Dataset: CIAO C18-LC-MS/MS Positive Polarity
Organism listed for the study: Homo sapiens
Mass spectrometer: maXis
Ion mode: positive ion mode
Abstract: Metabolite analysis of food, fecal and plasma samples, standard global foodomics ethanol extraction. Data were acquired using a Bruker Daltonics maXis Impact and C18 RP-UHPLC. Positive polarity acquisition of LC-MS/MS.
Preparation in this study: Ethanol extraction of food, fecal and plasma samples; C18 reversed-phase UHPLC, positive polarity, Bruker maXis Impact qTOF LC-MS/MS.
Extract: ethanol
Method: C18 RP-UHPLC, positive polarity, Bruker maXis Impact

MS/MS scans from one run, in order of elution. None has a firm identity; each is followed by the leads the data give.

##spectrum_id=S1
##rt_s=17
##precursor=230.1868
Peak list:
Masse 100.076 Int. 1000 (C5H10NO+)
Masse 142.087 Int. 240 (C7H12NO2+ (loss of C4H12N2))
Masse 168.998 Int. 151
Masse 84.081 Int. 117 (C5H10N+)
Masse 114.068 Int. 103 (C4H8N3O+)
Masse 79.055 Int. 101 (C6H7+)
Masse 70.067 Int. 93 (C4H8N+)
Masse 98.994 Int. 93
Masse 113.009 Int. 76
Masse 193.045 Int. 67
Masse 124.037 Int. 65
Masse 187.010 Int. 64
Masse 183.051 Int. 61
Masse 114.092 Int. 60 (C6H12NO+)
Masse 230.184 Int. 58
Masse 166.042 Int. 58
Masse 166.090 Int. 58
Masse 165.041 Int. 57
Masse 97.065 Int. 56 (C6H9O+)
Masse 205.021 Int. 56
Masse 128.072 Int. 56 (C6H10NO2+)
Masse 171.028 Int. 53
Masse 153.078 Int. 52
Masse 169.076 Int. 49
Masse 131.019 Int. 49
Masse 140.078 Int. 48
Masse 143.002 Int. 45
Masse 159.014 Int. 45
Masse 122.059 Int. 45
Masse 150.054 Int. 44
Masse 175.032 Int. 44
Masse 98.099 Int. 44
Masse 213.161 Int. 44 (C11H21N2O2+ (loss of NH3))
Masse 98.977 Int. 43
Masse 152.039 Int. 43
Masse 133.033 Int. 42
Annotation: Tentative composition C11H24N3O2+.

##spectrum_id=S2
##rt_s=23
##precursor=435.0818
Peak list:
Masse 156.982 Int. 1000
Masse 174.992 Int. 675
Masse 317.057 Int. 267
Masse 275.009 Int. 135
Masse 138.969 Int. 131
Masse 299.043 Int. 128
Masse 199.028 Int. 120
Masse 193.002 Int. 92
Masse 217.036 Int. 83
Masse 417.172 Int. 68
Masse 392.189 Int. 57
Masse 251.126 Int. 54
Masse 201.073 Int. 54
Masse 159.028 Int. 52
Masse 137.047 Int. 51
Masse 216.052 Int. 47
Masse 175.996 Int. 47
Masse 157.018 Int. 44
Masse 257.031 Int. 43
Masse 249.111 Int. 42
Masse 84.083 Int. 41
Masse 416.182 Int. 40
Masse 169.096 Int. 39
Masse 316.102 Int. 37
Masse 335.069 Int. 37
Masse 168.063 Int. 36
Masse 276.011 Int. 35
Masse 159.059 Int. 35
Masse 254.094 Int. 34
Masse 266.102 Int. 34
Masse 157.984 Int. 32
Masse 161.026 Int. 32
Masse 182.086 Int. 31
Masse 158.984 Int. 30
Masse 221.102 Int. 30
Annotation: Likely metal adduct ion.

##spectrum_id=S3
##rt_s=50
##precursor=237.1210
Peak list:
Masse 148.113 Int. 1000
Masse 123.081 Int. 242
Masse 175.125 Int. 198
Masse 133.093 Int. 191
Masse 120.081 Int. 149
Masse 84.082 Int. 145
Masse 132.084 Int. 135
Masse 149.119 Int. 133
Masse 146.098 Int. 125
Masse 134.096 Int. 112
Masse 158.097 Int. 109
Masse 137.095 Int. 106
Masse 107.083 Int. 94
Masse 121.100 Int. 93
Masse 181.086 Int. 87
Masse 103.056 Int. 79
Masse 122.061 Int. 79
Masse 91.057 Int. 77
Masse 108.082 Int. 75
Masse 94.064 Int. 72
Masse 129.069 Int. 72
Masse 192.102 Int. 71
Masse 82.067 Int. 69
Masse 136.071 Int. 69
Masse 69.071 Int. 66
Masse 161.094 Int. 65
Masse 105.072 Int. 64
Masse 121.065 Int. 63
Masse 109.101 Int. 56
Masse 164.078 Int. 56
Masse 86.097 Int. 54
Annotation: Fragments with one fitting formula: 108.082 C7H10N+, 86.097 C5H12N+, 84.082 C5H10N+, 82.067 C5H8N+.

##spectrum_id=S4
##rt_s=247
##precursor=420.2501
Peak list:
Masse 420.250 Int. 1000 (C22H34N3O5+ precursor)
Masse 295.167 Int. 483 (C15H23N2O4+)
Masse 277.154 Int. 384 (C15H21N2O3+)
Masse 168.102 Int. 321 (C9H14NO2+)
Masse 194.107 Int. 304 (C10H14N2O2+•)
Masse 278.162 Int. 134
Masse 296.168 Int. 131
Masse 259.146 Int. 95 (C15H19N2O2+)
Masse 150.090 Int. 92
Masse 167.069 Int. 89 (C7H9N3O2+•)
Masse 195.108 Int. 72
Masse 108.082 Int. 67 (C7H10N+)
Masse 123.044 Int. 62
Masse 237.116 Int. 62
Masse 157.022 Int. 61
Masse 143.091 Int. 47
Masse 204.139 Int. 47 (C13H18NO+)
Masse 294.155 Int. 46
Masse 126.090 Int. 45
Masse 166.084 Int. 43 (C4H12N3O4+)
Masse 202.106 Int. 41
Masse 124.079 Int. 38
Masse 165.054 Int. 38
Masse 99.080 Int. 36
Masse 225.116 Int. 36
Masse 293.152 Int. 36 (C15H21N2O4+)
Annotation: Tentative composition C22H34N3O5+. A better scan would help confirm this.

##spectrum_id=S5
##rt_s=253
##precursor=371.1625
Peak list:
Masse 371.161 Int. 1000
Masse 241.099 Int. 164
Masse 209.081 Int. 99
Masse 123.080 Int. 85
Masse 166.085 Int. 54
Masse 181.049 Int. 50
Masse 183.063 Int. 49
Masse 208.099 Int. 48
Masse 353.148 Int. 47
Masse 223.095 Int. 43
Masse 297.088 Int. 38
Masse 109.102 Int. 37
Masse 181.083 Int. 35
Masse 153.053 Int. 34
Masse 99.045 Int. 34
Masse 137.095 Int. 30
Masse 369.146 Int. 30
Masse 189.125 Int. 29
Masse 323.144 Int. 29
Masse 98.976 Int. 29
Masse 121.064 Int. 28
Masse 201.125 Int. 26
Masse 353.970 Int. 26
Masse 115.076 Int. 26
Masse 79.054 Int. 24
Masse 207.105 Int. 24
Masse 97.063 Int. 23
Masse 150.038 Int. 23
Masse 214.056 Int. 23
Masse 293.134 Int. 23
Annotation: Fragments with one fitting formula: 115.076 C6H11O2+, 109.102 C8H13+, 79.054 C6H7+.

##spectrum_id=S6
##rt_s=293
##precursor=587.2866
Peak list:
Masse 463.211 Int. 1000 (C28H31O6+)
Masse 464.218 Int. 531 (C26H30N3O5+)
Masse 462.203 Int. 508 (C26H28N3O5+)
Masse 343.166 Int. 381 (C19H23N2O4+)
Masse 587.288 Int. 299 (C33H39N4O6+ precursor)
Masse 558.017 Int. 190
Masse 448.185 Int. 183
Masse 437.193 Int. 183 (C31H23N3+•)
Masse 343.132 Int. 181 (C18H19N2O5+)
Masse 197.080 Int. 165
Masse 465.221 Int. 160
Masse 255.124 Int. 149
Masse 297.125 Int. 141 (C17H17N2O3+)
Masse 123.041 Int. 135
Masse 341.152 Int. 116 (C19H21N2O4+)
Masse 585.271 Int. 110
Masse 436.182 Int. 110 (C28H24N2O3+•)
Masse 267.123 Int. 107
Masse 299.140 Int. 106 (C17H19N2O3+)
Masse 466.233 Int. 99 (C26H32N3O5+)
Masse 209.079 Int. 96
Masse 283.114 Int. 92 (C21H15O+)
Masse 137.058 Int. 79
Masse 237.108 Int. 78
Masse 344.174 Int. 71
Masse 388.167 Int. 65 (C23H22N3O3+)
Masse 181.087 Int. 64
Masse 311.146 Int. 64 (C23H19O+)
Masse 422.172 Int. 62 (C23H24N3O5+)
Masse 253.107 Int. 61
Masse 329.159 Int. 61
Masse 438.202 Int. 60 (C24H28N3O5+)
Masse 99.045 Int. 58 (C5H7O2+)
Masse 295.145 Int. 58 (C18H19N2O2+)
Masse 309.127 Int. 56
Masse 383.201 Int. 53 (C27H27O2+)
Annotation: Tentative composition C33H39N4O6+.
Ranked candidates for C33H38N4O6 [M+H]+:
  C=CC1=C(C)C(Cc2[nH]c(C=c3[nH]c(=CC4=NC(=O)C(C)C4=CC)c(C)c3CCC(=O)O)c(CCC(=O)O)c2C)NC1=O (16%)
  Phycourobilin, C=CC1=C(C)C(CC2=NC(=Cc3[nH]c(CC4NC(=O)C(C)=C4C=C)c(C)c3CCC(=O)O)C(CCC(=O)O)=C2C)NC1=O (3%)
  none of these (81%)

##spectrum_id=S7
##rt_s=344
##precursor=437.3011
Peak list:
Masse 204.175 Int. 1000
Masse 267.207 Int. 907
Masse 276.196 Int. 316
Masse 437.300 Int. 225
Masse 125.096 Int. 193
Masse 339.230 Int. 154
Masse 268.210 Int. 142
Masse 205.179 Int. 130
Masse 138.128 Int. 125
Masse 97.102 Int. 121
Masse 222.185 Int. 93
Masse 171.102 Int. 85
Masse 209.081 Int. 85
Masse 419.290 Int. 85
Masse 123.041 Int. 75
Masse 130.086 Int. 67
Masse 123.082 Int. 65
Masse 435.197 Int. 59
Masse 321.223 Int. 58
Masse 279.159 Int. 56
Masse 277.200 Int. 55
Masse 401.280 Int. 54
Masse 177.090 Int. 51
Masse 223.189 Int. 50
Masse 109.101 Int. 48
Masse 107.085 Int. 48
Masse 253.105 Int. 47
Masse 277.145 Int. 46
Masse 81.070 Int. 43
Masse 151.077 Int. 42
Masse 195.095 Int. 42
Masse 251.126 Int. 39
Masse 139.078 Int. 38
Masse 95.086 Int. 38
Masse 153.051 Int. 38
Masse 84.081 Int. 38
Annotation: Tentative composition C27H42NaO3+. Another ion of the same compound would help confirm this.

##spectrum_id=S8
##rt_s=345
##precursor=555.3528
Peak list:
Masse 357.279 Int. 1000 (C24H37O2+)
Masse 358.284 Int. 312
Masse 123.042 Int. 210
Masse 181.083 Int. 125
Masse 267.119 Int. 103 (C21H15+)
Masse 339.268 Int. 95
Masse 161.132 Int. 94 (C12H17+)
Masse 197.081 Int. 90
Masse 209.079 Int. 88
Masse 293.133 Int. 88 (C23H17+)
Masse 309.170 Int. 88 (C17H25O5+)
Masse 195.099 Int. 87
Masse 163.149 Int. 85 (C12H19+)
Masse 175.149 Int. 84 (C13H19+)
Masse 223.096 Int. 84
Masse 257.227 Int. 84 (C19H29+)
Masse 237.111 Int. 82
Masse 137.059 Int. 81
Masse 295.117 Int. 81 (C15H19O6+)
Masse 193.087 Int. 73 (C11H13O3+)
Masse 109.066 Int. 68 (C7H9O+)
Masse 255.120 Int. 67
Masse 215.181 Int. 66 (C16H23+)
Masse 109.105 Int. 65
Masse 177.092 Int. 65 (C11H13O2+)
Masse 295.151 Int. 65 (C23H19+)
Masse 283.119 Int. 63 (C14H19O6+)
Masse 211.094 Int. 63
Masse 277.091 Int. 62 (C11H17O8+)
Masse 323.141 Int. 61
Masse 247.171 Int. 60 (C16H23O2+)
Masse 285.128 Int. 57 (C21H17O+)
Masse 309.131 Int. 55
Masse 179.069 Int. 54
Masse 123.080 Int. 53
Masse 121.102 Int. 53
Annotation: Tentative composition C30H51O9+. Class: Steroids and steroid derivatives.
Ranked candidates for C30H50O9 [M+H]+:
  CC(CCC(=O)O)C1CCC2C3CCC4CC(OC5OC(CO)C(O)C(O)C5O)CCC4(C)C3CC(O)C12C (21%)
  chenodeoxycholic acid-3-O-glucoside, CC(CCC(=O)O)C1CCC2C3C(O)CC4CC(OC5OC(CO)C(O)C(O)C5O)CCC4(C)C3CCC12C (6%)
  none of these (73%)

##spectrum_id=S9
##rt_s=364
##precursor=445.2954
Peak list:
Masse 255.211 Int. 1000 (C19H27+)
Masse 256.215 Int. 189
Masse 161.133 Int. 101 (C12H17+)
Masse 147.117 Int. 87 (C11H15+)
Masse 125.060 Int. 76 (C7H9O2+)
Masse 153.056 Int. 74 (C8H9O3+)
Masse 273.222 Int. 61 (C19H29O+)
Masse 173.132 Int. 51
Masse 159.117 Int. 48 (C12H15+)
Masse 145.101 Int. 43 (C11H13+)
Masse 155.071 Int. 29
Masse 133.101 Int. 28
Masse 409.275 Int. 23
Masse 121.102 Int. 23
Masse 257.220 Int. 22
Annotation: Likely formula C27H40O5 ([M+H]+, ion C27H41O5+). Class: Steroids and steroid derivatives.

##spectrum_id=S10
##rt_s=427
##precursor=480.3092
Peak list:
Masse 339.269 Int. 1000 (C17H40O4P+)
Masse 448.318 Int. 901
Masse 165.091 Int. 871 (C10H13O2+)
Masse 110.061 Int. 609 (C6H8NO+)
Masse 215.180 Int. 522 (C16H23+)
Masse 321.257 Int. 439 (C17H38O3P+)
Masse 192.103 Int. 399 (C11H14NO2+)
Masse 229.159 Int. 384 (C16H21O+)
Masse 159.119 Int. 307 (C12H15+)
Masse 313.273 Int. 266 (C19H37O3+)
Masse 211.149 Int. 256 (C16H19+)
Masse 161.133 Int. 244 (C12H17+)
Masse 95.086 Int. 238 (C7H11+)
Masse 135.116 Int. 230
Masse 147.120 Int. 225
Masse 203.141 Int. 224
Masse 109.101 Int. 219 (C8H13+)
Masse 239.179 Int. 213
Masse 123.043 Int. 210
Masse 425.349 Int. 199
Masse 149.097 Int. 192 (C10H13O+)
Masse 149.131 Int. 183
Masse 177.128 Int. 178 (C12H17O+)
Masse 185.133 Int. 178 (C14H17+)
Masse 237.108 Int. 177
Masse 119.087 Int. 174 (C9H11+)
Masse 205.122 Int. 171
Masse 201.164 Int. 165 (C15H21+)
Masse 181.083 Int. 159
Masse 213.165 Int. 158 (C16H21+)
Masse 136.038 Int. 151
Masse 166.096 Int. 150
Masse 199.150 Int. 147 (C15H19+)
Masse 105.071 Int. 145 (C8H9+)
Masse 206.122 Int. 143
Masse 137.056 Int. 141
Annotation: Likely the lipid LPE 18:1 (C23H46NO7P, [M+H]+). A better scan would help confirm this.
